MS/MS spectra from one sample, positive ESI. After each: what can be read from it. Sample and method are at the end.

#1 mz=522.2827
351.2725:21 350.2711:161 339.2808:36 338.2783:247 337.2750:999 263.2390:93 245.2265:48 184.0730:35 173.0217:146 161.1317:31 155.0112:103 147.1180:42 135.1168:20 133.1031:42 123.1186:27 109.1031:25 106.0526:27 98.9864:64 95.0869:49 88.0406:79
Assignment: Likely the lipid LPS 18:2 (C24H44NO9P, [M+H]+). Eluted at 399 s.
Peak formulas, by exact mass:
- 350.2711: C21H36NO3+
- 337.2750: C21H37O3+
- 263.2390: C18H31O+
- 173.0217: C3H10O6P+
- 155.0112: C3H8O5P+
- 147.1180: C11H15+
- 133.1031: C10H13+
- 95.0869: C7H11+
- 88.0406: C3H6NO2+

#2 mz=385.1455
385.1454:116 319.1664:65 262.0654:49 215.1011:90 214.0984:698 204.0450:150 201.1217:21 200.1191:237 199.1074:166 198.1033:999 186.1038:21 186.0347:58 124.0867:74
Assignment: Likely formula C18H20N6O2S ([M+H]+, ion C18H21N6O2S+). Eluted at 297 s.

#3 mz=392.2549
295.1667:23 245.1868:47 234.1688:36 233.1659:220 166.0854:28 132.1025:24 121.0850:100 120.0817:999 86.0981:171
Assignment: Tentatively Phe-Leu-Ile, CCC(C)C(NC(=O)C(CC(C)C)NC(=O)C(N)Cc1ccccc1)C(=O)O or a related isomer (C21H33N3O4, [M+H]+). Eluted at 257 s.
Peak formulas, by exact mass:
- 245.1868: C12H25N2O3+
- 233.1659: C14H21N2O+
- 120.0817: C8H10N+

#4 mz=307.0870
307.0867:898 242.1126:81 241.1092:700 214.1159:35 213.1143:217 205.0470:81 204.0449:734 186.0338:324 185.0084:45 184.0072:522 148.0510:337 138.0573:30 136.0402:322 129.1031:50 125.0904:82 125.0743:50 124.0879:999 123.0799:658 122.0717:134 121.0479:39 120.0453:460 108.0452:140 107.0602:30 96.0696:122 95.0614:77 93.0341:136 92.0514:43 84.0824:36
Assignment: [M+H]+ of C13H14N4O3S, probably Cc1cc(C)nc(NS(=O)(=O)c2ccc(NC=O)cc2)n1. Eluted at 183 s.
Structure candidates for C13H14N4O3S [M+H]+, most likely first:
- Cc1cc(C)nc(NS(=O)(=O)c2ccc(NC=O)cc2)n1, p=0.72
- none of these, p=0.28
Peak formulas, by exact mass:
- 307.0867: C13H15N4O3S+ (precursor)
- 241.1092: C13H13N4O+ loss of H2O2S
- 213.1143: C12H13N4+ loss of CH2O3S
- 204.0449: C6H10N3O3S+
- 186.0338: C6H8N3O2S+ (piece *S(=O)(=O)Nc1nc(C)cc(C)n1)
- 184.0072: C7H6NO3S+ (piece *S(=O)(=O)c1ccc(NC=O)cc1)
- 148.0510: C7H6N3O+
- 136.0402: C7H6NO2+
- 124.0879: C6H10N3+ (piece *Nc1nc(C)cc(C)n1)
- 123.0799: C6H9N3+•
- 122.0717: C6H8N3+ (piece *Nc1nc(C)cc(C)n1)
- 120.0453: C7H6NO+ (piece *c1ccc(NC=O)cc1)
- 108.0452: C6H6NO+
- 95.0614: C5H7N2+
- 93.0341: C6H5O+

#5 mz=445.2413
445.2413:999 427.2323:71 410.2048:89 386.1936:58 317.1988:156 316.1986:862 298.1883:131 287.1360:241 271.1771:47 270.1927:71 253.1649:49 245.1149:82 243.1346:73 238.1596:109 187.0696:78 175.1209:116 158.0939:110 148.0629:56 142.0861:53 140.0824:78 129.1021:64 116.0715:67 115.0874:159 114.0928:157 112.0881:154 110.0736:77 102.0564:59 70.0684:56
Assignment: Ranked ion formulas (unconfirmed): C18H33N6O7+ (score 0.09, explains 96%). Losses from the precursor: H2O + NH3 to 410.2048, C5H7NO3 to 316.1986. Low-mass fragments fit 148.0629 C6H6N5+, 140.0824 C6H10N3O+, 116.0715 C5H10NO2+, 115.0874 C5H11N2O+, 114.0928 C6H12NO+, 102.0564 C4H8NO2+. Eluted at 85 s.

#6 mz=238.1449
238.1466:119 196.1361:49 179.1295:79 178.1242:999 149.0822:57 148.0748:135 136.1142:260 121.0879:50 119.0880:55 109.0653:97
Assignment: Likely formula C13H19NO3 ([M+H]+, ion C13H20NO3+). This scan alone may not settle the call. Eluted at 330 s.
Peak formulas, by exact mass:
- 238.1466: C13H20NO3+ (precursor)
- 178.1242: C11H16NO+ loss of C2H4O2
- 109.0653: C7H9O+

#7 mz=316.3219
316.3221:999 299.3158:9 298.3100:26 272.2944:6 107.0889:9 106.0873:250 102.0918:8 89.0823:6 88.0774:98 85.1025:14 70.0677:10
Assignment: Likely formula C19H41NO2 ([M+H]+, ion C19H42NO2+). This scan alone may not settle the call. Eluted at 399 s.
Structure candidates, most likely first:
- 2-amino-2-methyloctadecane-3,5-diol, CCCCCCCCCCCCCC(O)CC(O)C(C)(C)N as [M+H]+, p=0.08
- 2-(methylamino)octadecane-3,5-diol, CCCCCCCCCCCCCC(O)CC(O)C(C)NC as [M+H]+, p=0.05
- FA 19:0, CCCCCCCCCCCCCCCCCCC(=O)O as [M+NH4]+, p=0.05
- none of these, p=0.82
Peak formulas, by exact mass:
- 316.3221: C19H42NO2+ (precursor)
- 106.0873: C4H12NO2+
- 85.1025: C6H13+

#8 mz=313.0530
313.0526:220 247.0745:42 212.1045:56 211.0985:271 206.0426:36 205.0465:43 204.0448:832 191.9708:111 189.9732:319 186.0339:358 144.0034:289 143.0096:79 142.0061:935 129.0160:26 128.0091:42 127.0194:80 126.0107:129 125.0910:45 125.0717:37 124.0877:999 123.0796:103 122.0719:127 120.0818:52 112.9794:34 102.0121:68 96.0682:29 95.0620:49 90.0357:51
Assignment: [M+H]+ of C12H13ClN4O2S; best candidate, uncertain: Cc1cc(C)nc(NS(=O)(=O)c2ccc(N)c(Cl)c2)n1. Likely class: Benzene and substituted derivatives. Eluted at 252 s.
Structure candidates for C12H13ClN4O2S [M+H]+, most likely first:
- Cc1cc(C)nc(NS(=O)(=O)c2ccc(N)c(Cl)c2)n1, p=0.65
- Cc1cc(C)nc(NS(=O)(=O)c2ccc(N)cc2Cl)n1, p=0.05
- none of these, p=0.30
Peak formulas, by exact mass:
- 313.0526: C12H14ClN4O2S+ (precursor)
- 211.0985: C12H11N4+
- 189.9732: C6H5ClNO2S+
- 142.0061: C6H5ClNO+
- 126.0107: C6H5ClN+
- 124.0877: C6H10N3+
- 123.0796: C6H9N3+•
- 122.0719: C6H8N3+
- 120.0818: C8H10N+
- 95.0620: C5H7N2+

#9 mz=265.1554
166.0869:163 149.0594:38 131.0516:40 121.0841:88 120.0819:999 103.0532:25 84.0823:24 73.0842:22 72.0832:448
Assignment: [M+H]+ of C14H20N2O3, probably Feruloylputrescine, COc1cc(C=CC(=O)NCCCCN)ccc1O. Likely class: Cinnamic acids and derivatives. This scan alone may not settle the call. Eluted at 129 s.
Structure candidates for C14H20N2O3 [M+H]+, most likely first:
- Feruloylputrescine, COc1cc(C=CC(=O)NCCCCN)ccc1O, p=0.86
- none of these, p=0.14
Peak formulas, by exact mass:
- 166.0869: C9H12NO2+ loss of C5H9NO
- 120.0819: C8H10N+

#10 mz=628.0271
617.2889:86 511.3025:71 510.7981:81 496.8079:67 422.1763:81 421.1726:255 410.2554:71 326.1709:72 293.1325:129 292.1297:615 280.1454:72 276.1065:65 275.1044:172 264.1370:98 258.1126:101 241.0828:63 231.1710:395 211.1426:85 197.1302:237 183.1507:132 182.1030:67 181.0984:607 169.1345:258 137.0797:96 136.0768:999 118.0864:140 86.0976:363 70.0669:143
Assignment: Low-mass fragments fit 136.0768 C8H10NO+, 118.0864 C5H12NO2+, 86.0976 C5H12N+. Commonly read as 136.0768 (tyrosine immonium), 86.0976 (leucine or isoleucine immonium), though other structures fit. Eluted at 293 s.

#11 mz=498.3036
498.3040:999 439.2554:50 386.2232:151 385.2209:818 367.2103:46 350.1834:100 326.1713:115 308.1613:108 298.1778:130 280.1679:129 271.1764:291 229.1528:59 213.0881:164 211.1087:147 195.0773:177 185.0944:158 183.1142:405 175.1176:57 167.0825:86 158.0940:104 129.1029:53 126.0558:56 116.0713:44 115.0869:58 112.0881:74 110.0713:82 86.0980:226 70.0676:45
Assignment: Low-mass fragments fit 116.0713 C5H10NO2+, 115.0869 C5H11N2O+, 110.0713 C5H8N3+. Eluted at 220 s.

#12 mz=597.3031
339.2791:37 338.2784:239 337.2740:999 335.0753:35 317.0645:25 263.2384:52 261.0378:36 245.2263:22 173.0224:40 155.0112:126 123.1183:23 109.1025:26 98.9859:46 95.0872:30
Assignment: Composition C27H50O12P+; not identified further. This scan alone may not settle the call. Eluted at 393 s.

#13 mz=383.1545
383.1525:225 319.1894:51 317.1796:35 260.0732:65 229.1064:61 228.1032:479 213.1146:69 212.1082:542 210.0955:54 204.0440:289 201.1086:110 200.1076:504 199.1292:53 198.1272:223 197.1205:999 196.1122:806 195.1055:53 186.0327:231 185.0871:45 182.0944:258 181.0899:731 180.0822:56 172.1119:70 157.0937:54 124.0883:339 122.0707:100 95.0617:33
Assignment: Best ion formula, uncertain: C20H23N4O2S+. Eluted at 376 s.
Peak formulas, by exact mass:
- 383.1525: C20H23N4O2S+ (precursor)
- 260.0732: C17H10NO2+
- 228.1032: C14H14NO2+
- 213.1146: C12H13N4+
- 212.1082: C14H14NO+
- 210.0955: C11H16NOS+
- 200.1076: C13H14NO+
- 197.1205: C14H15N+•
- 185.0871: C7H13N4S+
- 124.0883: C6H10N3+

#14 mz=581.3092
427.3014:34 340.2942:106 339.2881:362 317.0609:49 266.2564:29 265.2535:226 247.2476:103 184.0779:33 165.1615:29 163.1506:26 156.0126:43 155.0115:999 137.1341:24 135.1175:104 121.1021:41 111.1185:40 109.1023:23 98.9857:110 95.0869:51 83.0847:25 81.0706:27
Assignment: A weak lead: LPI 18:1, C27H51O12P, [M+H-H2O]+. Eluted at 415 s.
Peak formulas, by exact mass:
- 265.2535: C18H33O+
- 155.0115: C3H8O5P+
- 135.1175: C10H15+
- 121.1021: C9H13+
- 111.1185: C8H15+
- 98.9857: H4O4P+
- 95.0869: C7H11+

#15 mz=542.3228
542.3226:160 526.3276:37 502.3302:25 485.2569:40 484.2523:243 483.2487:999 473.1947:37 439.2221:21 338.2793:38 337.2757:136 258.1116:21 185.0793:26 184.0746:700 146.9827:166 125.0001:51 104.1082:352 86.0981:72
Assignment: Composition C26H50NNaO7P+; not identified further. Likely class: Glycerophospholipids. Eluted at 409 s.
Peak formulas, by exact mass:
- 542.3226: C26H50NNaO7P+ (precursor)
- 337.2757: C21H37O3+
- 146.9827: C2H5NaO4P+
- 104.1082: C5H14NO+

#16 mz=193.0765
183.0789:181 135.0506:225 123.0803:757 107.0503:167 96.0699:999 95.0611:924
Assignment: Not annotated. Eluted at 297 s.

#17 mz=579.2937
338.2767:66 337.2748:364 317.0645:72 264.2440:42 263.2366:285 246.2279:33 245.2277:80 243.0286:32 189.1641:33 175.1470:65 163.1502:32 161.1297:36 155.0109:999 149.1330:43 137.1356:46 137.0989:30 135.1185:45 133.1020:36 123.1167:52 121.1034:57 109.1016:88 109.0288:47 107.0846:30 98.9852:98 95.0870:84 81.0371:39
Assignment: Best ion formula, uncertain: C27H48O11P+. Likely class: Glycerophospholipids. Eluted at 393 s.
Peak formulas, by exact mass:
- 337.2748: C21H37O3+
- 317.0645: C9H18O10P+
- 245.2277: C18H29+
- 155.0109: C3H8O5P+
- 149.1330: C11H17+
- 135.1185: C10H15+
- 109.1016: C8H13+
- 109.0288: C6H5O2+
- 98.9852: H4O4P+
- 95.0870: C7H11+

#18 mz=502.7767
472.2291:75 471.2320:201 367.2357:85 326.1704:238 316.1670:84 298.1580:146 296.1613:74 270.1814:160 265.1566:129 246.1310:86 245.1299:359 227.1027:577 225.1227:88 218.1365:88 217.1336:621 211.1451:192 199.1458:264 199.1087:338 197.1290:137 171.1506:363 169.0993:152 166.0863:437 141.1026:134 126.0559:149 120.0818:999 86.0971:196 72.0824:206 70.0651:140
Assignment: Low-mass fragments fit 171.1506 C9H19N2O+, 126.0559 C6H8NO2+, 120.0818 C8H10N+, 86.0971 C5H12N+, 70.0651 C4H8N+. Commonly read as 120.0818 (phenylalanine immonium), 86.0971 (leucine or isoleucine immonium), though other structures fit. Eluted at 285 s.

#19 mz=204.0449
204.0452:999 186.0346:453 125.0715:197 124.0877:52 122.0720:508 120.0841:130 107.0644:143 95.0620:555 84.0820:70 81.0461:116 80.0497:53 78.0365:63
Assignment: Likely formula C6H9N3O3S ([M+H]+, ion C6H10N3O3S+). Eluted at 179 s.
Peak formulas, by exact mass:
- 204.0452: C6H10N3O3S+ (precursor)
- 186.0346: C6H8N3O2S+ loss of H2O
- 125.0715: C6H9N2O+ loss of HNO2S
- 124.0877: C6H10N3+ loss of SO3
- 122.0720: C6H8N3+ loss of H2O3S
- 95.0620: C5H7N2+
- 84.0820: C5H10N+
- 81.0461: C4H5N2+
- 80.0497: C5H6N+

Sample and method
Source given for the study: food metagenome
Acquired on: maXis
Study design: Food and beverage samples from Italy, including plants, insects, dairy and processed foods, were profiled by untargeted LC-MS/MS after ethanol-water extraction. The design is a survey of many food types, with no treatment groups.
Material: black ant
Extract: ethanol-water (19:1)
Method: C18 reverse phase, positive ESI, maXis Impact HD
Dataset: GFOP - Food - Italy - Italy plate2
MassIVE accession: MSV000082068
